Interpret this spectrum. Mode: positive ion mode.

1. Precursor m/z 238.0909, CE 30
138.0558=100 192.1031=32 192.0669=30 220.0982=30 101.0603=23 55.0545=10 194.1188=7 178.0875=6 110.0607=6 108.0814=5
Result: Tentative composition C11H13N2O4+. What was isolated is the M+1 isotope of that ion. Estimated probability 0.73.

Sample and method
Acquired on: Thermo Orbitrap Exploris 480
Preparation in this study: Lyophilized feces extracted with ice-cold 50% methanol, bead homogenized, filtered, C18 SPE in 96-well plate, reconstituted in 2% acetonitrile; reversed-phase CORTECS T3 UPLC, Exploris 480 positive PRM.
Clinical group: healthy control
Extract: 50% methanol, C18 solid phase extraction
Material: feces
This injection: sample source: Fecal sample; condition: Control
Title: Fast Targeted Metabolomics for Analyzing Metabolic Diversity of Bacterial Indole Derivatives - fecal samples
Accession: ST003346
